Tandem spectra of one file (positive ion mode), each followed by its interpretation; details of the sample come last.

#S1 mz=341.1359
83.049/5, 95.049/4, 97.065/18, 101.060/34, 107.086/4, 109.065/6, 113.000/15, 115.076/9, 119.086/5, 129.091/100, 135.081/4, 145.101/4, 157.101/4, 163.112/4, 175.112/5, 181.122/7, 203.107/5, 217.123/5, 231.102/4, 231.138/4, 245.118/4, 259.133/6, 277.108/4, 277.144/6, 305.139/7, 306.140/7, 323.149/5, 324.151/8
Small ions: 129.091 C7H13O2+, 119.086 C9H11+, 115.076 C6H11O2+, 109.065 C7H9O+, 101.060 C5H9O2+, 97.065 C6H9O+. Tentative formulas, best first: C18H22NaO5+ (score 0.09, explains 88%). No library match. Retention 309 s.

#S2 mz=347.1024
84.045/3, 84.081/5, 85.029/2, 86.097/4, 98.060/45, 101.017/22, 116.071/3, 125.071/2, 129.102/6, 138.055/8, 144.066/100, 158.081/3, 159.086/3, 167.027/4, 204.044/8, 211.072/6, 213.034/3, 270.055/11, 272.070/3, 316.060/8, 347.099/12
Small ions: 144.066 C6H10NO3+, 138.055 C7H8NO2+, 129.102 C6H13N2O+, 98.060 C5H8NO+, 84.081 C5H10N+. Tentative formulas, best first: C20H15N2O4+ (score 0.41, explains 82%); C12H19N4O6S+ (score 0.12, explains 90%). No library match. Retention 59 s.

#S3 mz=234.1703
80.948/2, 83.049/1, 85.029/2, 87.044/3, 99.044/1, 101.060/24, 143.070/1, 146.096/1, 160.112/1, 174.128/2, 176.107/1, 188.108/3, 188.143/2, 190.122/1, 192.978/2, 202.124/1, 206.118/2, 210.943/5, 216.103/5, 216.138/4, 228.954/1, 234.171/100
Tentative composition C11H24NO4+. This scan alone may not settle the call. Retention 41 s.
Peaks: 83.049 C5H7O+; 85.029 C4H5O2+; 87.044 C4H7O2+; 101.060 C5H9O2+; 146.096 C10H12N+ loss of CH12O4; 234.171 precursor

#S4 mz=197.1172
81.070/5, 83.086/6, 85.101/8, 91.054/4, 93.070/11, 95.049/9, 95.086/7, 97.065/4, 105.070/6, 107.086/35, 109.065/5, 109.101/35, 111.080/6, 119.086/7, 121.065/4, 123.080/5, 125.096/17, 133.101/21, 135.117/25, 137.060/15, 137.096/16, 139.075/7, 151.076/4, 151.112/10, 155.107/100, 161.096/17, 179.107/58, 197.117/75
Tentatively Loliolide, CC1(C)CC(O)CC2(C)OC(=O)C=C12 (C11H16O3, [M+H]+). Retention 320 s.
Peaks: 81.070 C6H9+; 83.086 C6H11+; 85.101 C6H13+; 91.054 C7H7+; 93.070 C7H9+; 95.049 C6H7O+; 95.086 C7H11+; 97.065 C6H9O+; 105.070 C8H9+ loss of C3H8O3; 107.086 C8H11+ loss of C3H6O3; 109.065 C7H9O+ loss of C4H8O2; 109.101 C8H13+ loss of C3H4O3; 111.080 C7H11O+ loss of C4H6O2; 119.086 C9H11+ loss of C2H6O3; 121.065 C8H9O+ loss of C3H8O2; 123.080 C8H11O+ loss of C3H6O2; 125.096 C8H13O+ loss of C3H4O2; 133.101 C10H13+ loss of CH2O2 + H2O; 135.117 C10H15+ loss of CH2O3; 137.060 C8H9O2+ loss of C3H8O; 137.096 C9H13O+ loss of C2H4O2; 139.075 C8H11O2+ loss of C3H6O; 151.112 C10H15O+ loss of CH2O2; 155.107 C9H15O2+ loss of C2H2O; 161.096 C11H13O+ loss of 2 H2O; 179.107 C11H15O2+ loss of H2O; 197.117 precursor
Ranked candidates for C11H16O3 [M+H]+: Loliolide, CC1(C)CC(O)CC2(C)OC(=O)C=C12 (0.54); 2-acetyl-4,4,6-trimethylcyclohexane-1,3-dione, CC(=O)C1C(=O)C(C)CC(C)(C)C1=O (0.03); not listed (0.43)

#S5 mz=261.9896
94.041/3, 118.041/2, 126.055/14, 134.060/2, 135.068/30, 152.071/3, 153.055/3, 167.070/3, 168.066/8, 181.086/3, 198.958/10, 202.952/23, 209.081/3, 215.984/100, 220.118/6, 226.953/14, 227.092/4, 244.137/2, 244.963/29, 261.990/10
Likely inorganic or metal-containing ion. Retention 120 s.

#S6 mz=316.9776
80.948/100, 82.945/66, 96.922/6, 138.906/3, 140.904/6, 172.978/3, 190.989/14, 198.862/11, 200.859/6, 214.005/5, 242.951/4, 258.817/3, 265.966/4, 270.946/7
Likely inorganic or metal-containing ion. Retention 38 s.

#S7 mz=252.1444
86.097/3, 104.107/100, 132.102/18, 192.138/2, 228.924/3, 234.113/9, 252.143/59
C10H22NO6+; most likely C10H22NO6 as [M]+. No structure assigned. Retention 48 s.
Peaks: 104.107 C5H14NO+; 132.102 C6H14NO2+; 252.143 precursor
Ranked candidates for C10H22NO6 [M]+: C[N+](C)(C)CCOC(=O)C(O)C(O)C(O)CO (in silico) (0.20); not listed (0.80)

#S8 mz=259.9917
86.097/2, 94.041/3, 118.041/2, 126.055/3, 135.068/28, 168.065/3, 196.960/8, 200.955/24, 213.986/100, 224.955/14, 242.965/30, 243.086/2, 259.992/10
Likely 3-Bromo-tyrosine, NC(Cc1ccc(O)c(Br)c1)C(=O)O (C9H10BrNO3, [M+H]+). Retention 120 s.
Peaks: 135.068 C8H9NO+•; 196.960 C8H6BrO+ loss of CH5NO2; 200.955 C7H6BrO2+ loss of C2H5NO; 213.986 C8H9BrNO+ loss of CH2O2; 224.955 C9H6BrO2+ loss of H2O + NH3; 242.965 C9H8BrO3+ loss of NH3; 259.992 precursor
Ranked candidates for C9H10BrNO3 [M+H]+: 3-Bromo-tyrosine, NC(Cc1ccc(O)c(Br)c1)C(=O)O (0.75); not listed (0.25)

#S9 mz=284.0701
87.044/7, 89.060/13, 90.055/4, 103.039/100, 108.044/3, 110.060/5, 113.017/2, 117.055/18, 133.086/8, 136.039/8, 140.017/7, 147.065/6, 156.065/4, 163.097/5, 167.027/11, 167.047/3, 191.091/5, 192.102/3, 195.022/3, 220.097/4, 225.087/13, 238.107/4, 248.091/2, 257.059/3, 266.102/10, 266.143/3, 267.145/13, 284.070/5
C11H14N3O4S+; most likely C11H13N3O4S as [M+H]+. No structure assigned. Retention 188 s.
Peaks: 87.044 C4H7O2+; 89.060 C4H9O2+; 103.039 C4H7O3+; 110.060 C6H8NO+; 117.055 C5H9O3+; 136.039 C7H6NO2+; 140.017 C6H6NOS+; 147.065 C6H11O4+; 167.027 C7H7N2OS+; 225.087 C10H13N2O4+ loss of CHNS; 284.070 precursor

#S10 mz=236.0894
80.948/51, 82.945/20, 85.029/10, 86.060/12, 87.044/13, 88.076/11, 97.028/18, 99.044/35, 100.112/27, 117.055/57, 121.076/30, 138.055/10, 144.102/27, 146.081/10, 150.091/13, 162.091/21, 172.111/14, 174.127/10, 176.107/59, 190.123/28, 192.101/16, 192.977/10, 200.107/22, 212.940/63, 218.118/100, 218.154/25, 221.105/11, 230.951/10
Tentative composition C10H15NNaO4+. Another ion of the same compound would help confirm this. Retention 39 s.

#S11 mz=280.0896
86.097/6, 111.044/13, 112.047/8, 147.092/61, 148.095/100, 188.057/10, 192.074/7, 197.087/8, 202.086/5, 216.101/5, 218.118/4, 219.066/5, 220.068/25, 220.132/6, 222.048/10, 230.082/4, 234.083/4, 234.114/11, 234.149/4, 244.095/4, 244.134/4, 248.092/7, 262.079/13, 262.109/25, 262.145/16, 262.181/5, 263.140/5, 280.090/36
Tentative composition C14H15O6+. The selected precursor is its M+1 isotope peak. Retention 197 s.

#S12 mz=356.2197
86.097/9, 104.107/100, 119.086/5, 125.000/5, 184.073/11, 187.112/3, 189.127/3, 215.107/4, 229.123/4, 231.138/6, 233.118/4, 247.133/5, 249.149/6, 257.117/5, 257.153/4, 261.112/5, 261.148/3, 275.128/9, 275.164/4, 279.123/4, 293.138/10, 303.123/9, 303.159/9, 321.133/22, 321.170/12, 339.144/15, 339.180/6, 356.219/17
Likely calcium adduct ion: CaC14H35N3O3Na+. Retention 341 s.

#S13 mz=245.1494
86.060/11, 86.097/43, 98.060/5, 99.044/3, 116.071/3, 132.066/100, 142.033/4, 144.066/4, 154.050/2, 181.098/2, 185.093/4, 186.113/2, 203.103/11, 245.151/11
Tentatively CC(C)CC(N)C(=O)N1CC(O)CC1C(=O)O or a related isomer (C11H20N2O4, [M+H]+). Retention 74 s.
Peaks: 86.060 C4H8NO+; 86.097 C5H12N+; 98.060 C5H8NO+; 132.066 C5H10NO3+; 203.103 C8H15N2O4+ loss of C3H6; 245.151 precursor
Ranked candidates for C11H20N2O4 [M+H]+: CC(C)CC(N)C(=O)N1CC(O)CC1C(=O)O (0.67); isoleucyl-hydroxyproline, CCC(C)C(N)C(=O)N1CC(O)CC1C(=O)O (0.13); not listed (0.20)

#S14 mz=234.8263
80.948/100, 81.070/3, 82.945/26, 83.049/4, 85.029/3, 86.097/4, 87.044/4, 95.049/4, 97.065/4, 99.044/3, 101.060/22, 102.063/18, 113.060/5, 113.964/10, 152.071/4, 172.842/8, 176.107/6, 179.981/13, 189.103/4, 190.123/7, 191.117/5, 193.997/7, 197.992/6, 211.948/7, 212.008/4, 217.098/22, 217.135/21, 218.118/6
Likely inorganic or metal-containing ion. This scan alone may not settle the call. Retention 39 s.

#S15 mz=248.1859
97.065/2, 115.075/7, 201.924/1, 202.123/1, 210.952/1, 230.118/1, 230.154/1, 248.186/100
Tentative composition C12H26NO4+. Retention 42 s.
Peaks: 97.065 C6H9O+; 115.075 C6H11O2+; 248.186 precursor

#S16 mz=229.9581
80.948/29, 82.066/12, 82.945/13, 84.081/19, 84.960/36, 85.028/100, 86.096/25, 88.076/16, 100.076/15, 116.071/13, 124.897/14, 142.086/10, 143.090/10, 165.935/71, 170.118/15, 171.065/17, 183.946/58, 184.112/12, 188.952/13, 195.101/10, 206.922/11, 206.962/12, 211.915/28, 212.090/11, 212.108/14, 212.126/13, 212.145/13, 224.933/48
Likely inorganic or metal-containing ion. This scan alone may not settle the call. Retention 38 s.

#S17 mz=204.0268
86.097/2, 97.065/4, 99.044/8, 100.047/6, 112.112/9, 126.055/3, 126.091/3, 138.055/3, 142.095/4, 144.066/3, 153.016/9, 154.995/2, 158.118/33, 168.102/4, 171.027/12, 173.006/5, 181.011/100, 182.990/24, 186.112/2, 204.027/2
Tentative composition C8H7NNaO4+. Another ion of the same compound would help confirm this. Much of the strong signal is not assigned to this ion. Retention 66 s.

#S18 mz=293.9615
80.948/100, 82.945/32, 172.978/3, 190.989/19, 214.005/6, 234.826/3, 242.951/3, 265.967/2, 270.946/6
Likely inorganic or metal-containing ion. Retention 37 s.

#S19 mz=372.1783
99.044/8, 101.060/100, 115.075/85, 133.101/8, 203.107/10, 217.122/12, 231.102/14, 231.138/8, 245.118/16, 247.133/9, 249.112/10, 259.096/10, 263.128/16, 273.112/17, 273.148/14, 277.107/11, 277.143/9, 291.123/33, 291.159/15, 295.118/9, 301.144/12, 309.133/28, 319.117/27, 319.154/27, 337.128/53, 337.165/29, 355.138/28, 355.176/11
Likely metal adduct ion. Retention 311 s.

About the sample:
Source given for the study: environmental samples
Acquired on: Q Exactive
Preparation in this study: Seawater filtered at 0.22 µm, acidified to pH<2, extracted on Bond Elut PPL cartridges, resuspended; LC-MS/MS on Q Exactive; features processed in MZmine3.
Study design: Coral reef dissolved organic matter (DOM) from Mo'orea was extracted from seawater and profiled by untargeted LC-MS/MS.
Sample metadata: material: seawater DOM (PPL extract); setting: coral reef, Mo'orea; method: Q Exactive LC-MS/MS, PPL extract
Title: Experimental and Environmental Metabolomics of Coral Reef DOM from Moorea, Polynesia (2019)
